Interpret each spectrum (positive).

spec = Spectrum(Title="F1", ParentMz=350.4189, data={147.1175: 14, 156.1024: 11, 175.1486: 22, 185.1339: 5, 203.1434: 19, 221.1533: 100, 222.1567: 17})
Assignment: Low-mass fragments fit 147.1175 C11H15+. No formula scored well. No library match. Retention time: 612 s.

spec = Spectrum(Title="F2", ParentMz=912.6316, data={156.1033: 4, 301.2151: (5, "C20H29O2+"), 317.2083: 2, 319.2265: (34, "C20H31O3+"), 320.2297: 10, 430.2942: 5, 448.3048: 42, 449.3074: 16, 450.3101: 3, 470.2864: 100, 471.2904: 14})
Assignment: Tentative composition C52H86N3O10+. Another ion of the same compound would help confirm this. Retention time: 697 s.

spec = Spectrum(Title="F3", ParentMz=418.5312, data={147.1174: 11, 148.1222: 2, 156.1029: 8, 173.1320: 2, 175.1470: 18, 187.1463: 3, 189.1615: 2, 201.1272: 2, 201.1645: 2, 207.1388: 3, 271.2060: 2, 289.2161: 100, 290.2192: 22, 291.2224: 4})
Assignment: Low-mass fragments fit 156.1029 C8H14NO2+, 147.1174 C11H15+. No formula scored well. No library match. Retention time: 740 s.

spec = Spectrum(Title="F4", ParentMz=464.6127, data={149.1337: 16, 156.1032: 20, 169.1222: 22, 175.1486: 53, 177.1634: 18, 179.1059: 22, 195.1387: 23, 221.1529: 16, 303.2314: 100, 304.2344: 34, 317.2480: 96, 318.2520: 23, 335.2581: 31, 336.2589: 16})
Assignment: No formula scored well. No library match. Retention time: 779 s.

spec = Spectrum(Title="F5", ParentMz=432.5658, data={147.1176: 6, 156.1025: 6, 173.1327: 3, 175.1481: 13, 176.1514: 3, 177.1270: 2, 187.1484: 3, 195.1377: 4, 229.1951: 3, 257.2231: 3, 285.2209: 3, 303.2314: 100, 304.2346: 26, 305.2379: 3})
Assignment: Low-mass fragments fit 156.1025 C8H14NO2+, 147.1176 C11H15+. No formula scored well. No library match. Retention time: 796 s.

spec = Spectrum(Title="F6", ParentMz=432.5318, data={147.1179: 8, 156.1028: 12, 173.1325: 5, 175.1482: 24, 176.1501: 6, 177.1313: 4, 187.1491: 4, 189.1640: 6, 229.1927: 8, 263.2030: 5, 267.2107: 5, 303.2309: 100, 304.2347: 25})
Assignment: Low-mass fragments fit 156.1028 C8H14NO2+, 147.1179 C11H15+. No formula scored well. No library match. Retention time: 817 s.

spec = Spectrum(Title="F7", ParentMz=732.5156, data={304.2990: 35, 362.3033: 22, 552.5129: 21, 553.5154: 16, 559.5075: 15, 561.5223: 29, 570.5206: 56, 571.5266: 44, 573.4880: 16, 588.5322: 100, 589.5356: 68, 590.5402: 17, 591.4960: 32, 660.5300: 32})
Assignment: Mass differences fit C2H8NO4P to 591.4960. Candidate ion formulas, none certain: C39H75NO9P+ 0.41. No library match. Retention time: 991 s.

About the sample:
Organism or sample type: Sorangium cellulosum
Instrument: maXis 4G
Run details: extract: culture extract; method: SPL-MS2; medium: A medium; strain: So ce38
Title: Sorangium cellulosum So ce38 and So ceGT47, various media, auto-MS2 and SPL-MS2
